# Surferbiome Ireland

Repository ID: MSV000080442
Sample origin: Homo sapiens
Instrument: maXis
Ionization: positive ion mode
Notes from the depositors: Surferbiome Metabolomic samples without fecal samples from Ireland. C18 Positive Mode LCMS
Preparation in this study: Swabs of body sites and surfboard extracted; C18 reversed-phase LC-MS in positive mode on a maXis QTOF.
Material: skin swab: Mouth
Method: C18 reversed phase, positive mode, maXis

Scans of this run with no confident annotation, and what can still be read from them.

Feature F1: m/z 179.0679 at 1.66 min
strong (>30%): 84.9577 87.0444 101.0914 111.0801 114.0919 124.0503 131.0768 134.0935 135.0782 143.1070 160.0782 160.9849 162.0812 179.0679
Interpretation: Mass differences fit CO2 to 135.0782. Small ions: 124.0503 C5H6N3O+, 87.0444 C4H7O2+. Formula: undetermined. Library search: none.

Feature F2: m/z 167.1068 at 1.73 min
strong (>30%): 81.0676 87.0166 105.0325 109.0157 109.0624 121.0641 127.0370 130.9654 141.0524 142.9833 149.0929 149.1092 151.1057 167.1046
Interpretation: Ion C10H15O2+, likely [M+H]+ of C10H14O2; structure open. Much of the strong signal is not assigned to this ion.

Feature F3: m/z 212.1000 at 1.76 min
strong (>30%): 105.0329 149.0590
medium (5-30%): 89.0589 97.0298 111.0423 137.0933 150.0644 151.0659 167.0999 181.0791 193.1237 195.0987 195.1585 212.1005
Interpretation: Small ions: 89.0589 C4H9O2+. Formula: undetermined. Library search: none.

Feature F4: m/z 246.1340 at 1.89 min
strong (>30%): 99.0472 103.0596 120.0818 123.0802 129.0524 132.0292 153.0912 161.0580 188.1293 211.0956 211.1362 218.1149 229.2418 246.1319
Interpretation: Best ion formula, uncertain: C11H20NO5+.

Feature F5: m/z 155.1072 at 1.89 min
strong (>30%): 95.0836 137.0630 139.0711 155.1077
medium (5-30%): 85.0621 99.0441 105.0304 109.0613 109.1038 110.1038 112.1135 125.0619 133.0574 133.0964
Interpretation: Best ion formula, uncertain: C9H15O2+. Much of the strong signal is not assigned to this ion.

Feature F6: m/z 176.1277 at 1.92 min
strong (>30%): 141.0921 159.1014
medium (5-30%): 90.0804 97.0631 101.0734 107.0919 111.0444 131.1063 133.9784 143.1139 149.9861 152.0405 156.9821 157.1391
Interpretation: Best ion formula, uncertain: C8H18NO3+. Much of the strong signal is not assigned to this ion.

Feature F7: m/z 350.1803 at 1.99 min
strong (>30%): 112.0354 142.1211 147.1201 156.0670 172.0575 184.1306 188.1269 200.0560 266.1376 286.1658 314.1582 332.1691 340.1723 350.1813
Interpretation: Mass differences fit H2O to 332.1691, 2 H2O to 314.1582, C6H10O5 to 188.1269. Formula: undetermined. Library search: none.

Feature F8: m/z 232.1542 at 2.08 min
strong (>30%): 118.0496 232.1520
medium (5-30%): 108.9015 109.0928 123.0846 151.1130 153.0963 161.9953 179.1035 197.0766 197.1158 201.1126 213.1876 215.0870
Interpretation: Best ion formula, uncertain: C11H22NO4+.

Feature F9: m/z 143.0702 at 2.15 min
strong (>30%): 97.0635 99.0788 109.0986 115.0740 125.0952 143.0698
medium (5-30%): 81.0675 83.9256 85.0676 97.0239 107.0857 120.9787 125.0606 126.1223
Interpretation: Best ion formula, uncertain: C7H11O3+.

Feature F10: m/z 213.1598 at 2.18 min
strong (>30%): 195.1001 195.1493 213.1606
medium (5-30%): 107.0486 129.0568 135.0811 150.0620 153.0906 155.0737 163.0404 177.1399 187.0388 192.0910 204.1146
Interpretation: Best ion formula, uncertain: C11H21N2O2+.

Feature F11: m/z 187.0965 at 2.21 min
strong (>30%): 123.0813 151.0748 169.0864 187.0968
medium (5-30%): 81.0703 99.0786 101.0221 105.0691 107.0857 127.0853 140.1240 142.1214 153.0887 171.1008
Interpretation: Ion C9H15O4+, likely [M+H]+ of C9H14O4; structure open.
Peaks: 187.0968: C9H15O4+ precursor; 169.0864: C9H13O3+ (H2O lost); 151.0748: C9H11O2+ (2 H2O lost); 123.0813: C8H11O+ (CH2O2 + H2O lost); 107.0857: C8H11+ (CH4O4 lost); 105.0691: C8H9+ (CH6O4 lost); 81.0703: C6H9+

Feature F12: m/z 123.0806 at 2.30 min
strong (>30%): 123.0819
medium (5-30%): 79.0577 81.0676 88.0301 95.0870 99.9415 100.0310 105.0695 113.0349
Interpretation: Ion C8H11O+, likely [M+H]+ of C8H10O; structure open.

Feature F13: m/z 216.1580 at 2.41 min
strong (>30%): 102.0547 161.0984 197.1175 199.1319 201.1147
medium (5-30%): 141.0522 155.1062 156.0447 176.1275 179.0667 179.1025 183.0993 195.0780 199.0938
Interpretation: Mass differences fit NH3 to 199.1319. Small ions: 102.0547 C4H8NO2+. Formula: undetermined. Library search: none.

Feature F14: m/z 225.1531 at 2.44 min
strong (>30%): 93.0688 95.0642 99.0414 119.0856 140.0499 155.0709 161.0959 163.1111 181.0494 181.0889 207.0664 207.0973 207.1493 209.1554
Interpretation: Formula: undetermined. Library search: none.

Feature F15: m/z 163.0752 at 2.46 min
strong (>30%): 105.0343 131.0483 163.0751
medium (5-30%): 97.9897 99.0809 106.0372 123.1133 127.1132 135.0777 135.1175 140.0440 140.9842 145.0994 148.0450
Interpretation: Ion C10H11O2+, likely [M+H]+ of C10H10O2; structure open.

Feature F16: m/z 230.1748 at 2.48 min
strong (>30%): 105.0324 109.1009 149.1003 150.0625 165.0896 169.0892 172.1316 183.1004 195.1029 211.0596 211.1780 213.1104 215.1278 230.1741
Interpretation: Best ion formula, uncertain: C12H24NO3+. Much of the strong signal is not assigned to this ion.

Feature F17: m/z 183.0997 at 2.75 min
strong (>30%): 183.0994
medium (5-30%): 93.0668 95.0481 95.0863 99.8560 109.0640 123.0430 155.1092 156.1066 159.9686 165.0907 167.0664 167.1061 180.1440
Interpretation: Ion C8H16NaO3+, likely [M+Na]+ of C8H16O3; structure open.

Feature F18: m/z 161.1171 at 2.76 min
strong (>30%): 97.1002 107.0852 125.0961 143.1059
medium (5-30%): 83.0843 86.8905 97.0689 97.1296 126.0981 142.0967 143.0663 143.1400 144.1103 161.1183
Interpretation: Ion C8H17O3+, likely [M+H]+ of C8H16O3; structure open. This scan alone may not settle the call.
Chance of each structure for C8H16O3 [M+H]+: 3-Hydroxyoctanoic acid, CCCCCC(O)CC(=O)O: 0.23; 8-Hydroxyoctanoic acid, O=C(O)CCCCCCCO: 0.16; 7-Hydroxyoctanoic acid, CC(O)CCCCCC(=O)O: 0.09; other: 0.52
Peaks: 161.1183: C8H17O3+ precursor; 143.1059: C8H15O2+ (H2O lost); 125.0961: C8H13O+ (2 H2O lost); 107.0852: C8H11+ (3 H2O lost); 97.1002: C7H13+ (CH2O2 + H2O lost)

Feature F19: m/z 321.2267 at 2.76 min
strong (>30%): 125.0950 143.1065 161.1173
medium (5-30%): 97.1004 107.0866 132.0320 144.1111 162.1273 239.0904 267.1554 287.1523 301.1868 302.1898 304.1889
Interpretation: Small ions: 162.1273 C11H16N+, 97.1004 C7H13+. Formula: undetermined. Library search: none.

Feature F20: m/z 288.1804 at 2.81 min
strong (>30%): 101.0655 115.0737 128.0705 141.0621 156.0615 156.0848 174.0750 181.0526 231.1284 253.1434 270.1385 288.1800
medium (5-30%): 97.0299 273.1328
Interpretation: The ion is C14H26NO5+. This scan alone may not settle the call. Much of the strong signal is not assigned to this ion.

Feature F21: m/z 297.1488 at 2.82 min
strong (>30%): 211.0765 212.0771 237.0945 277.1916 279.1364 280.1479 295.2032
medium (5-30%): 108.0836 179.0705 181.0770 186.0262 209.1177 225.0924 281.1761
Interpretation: Ion C19H21O3+, likely [M+H]+ of C19H20O3; structure open.

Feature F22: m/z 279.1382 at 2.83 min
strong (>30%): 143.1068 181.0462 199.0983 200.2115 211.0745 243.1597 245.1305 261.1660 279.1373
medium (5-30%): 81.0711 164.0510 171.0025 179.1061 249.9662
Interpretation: Best ion formula, uncertain: C19H19O2+. This scan alone may not settle the call. Much of the strong signal is not assigned to this ion.

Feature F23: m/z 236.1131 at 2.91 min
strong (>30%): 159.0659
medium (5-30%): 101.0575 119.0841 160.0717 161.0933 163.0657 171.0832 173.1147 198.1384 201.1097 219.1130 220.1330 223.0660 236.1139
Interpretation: Best ion formula, uncertain: C9H18NO6+.
Chance of each structure for C9H14O6 [M+NH4]+: triacetin, CC(=O)OCC(COC(C)=O)OC(C)=O: 0.32; dimethyl 3-acetyloxypentanedioate, COC(=O)CC(CC(=O)OC)OC(C)=O: 0.06; other: 0.62
Peaks: 236.1139: C9H18NO6+ precursor; 159.0659: C7H11O4+ (C2H7NO2 lost)

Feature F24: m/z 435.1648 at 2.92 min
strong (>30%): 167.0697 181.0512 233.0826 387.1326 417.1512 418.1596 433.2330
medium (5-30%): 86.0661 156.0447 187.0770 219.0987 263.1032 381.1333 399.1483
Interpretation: Best ion formula, uncertain: C22H27O9+. This scan alone may not settle the call. Much of the strong signal is not assigned to this ion.

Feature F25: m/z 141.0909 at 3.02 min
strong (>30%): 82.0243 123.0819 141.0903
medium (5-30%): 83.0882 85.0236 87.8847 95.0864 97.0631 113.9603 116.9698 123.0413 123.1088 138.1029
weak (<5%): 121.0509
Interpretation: Best ion formula, uncertain: C8H13O2+.

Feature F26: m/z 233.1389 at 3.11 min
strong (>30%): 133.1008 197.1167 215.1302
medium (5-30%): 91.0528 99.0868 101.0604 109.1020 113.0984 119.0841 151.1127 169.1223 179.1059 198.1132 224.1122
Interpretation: Ion C11H21O5+, likely [M+H]+ of C11H20O5; structure open.

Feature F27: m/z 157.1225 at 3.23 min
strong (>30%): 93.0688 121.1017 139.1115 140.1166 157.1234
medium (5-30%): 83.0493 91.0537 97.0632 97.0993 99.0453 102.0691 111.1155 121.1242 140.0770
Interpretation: The ion is C9H17O2+. This scan alone may not settle the call.

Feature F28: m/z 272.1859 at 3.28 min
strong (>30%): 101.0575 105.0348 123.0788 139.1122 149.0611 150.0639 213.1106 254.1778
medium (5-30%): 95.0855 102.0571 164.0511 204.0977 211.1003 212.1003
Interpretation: Small ions: 139.1122 C9H15O+, 95.0855 C7H11+. Formula: undetermined. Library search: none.

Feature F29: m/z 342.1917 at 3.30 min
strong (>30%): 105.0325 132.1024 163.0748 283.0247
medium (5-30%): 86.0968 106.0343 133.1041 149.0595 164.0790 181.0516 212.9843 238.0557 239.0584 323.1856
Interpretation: Best ion formula, uncertain: C17H28NO6+.
Peaks: 163.0748: C10H11O2+; 149.0595: C9H9O2+; 132.1024: C6H14NO2+; 105.0325: C7H5O+; 86.0968: C5H12N+
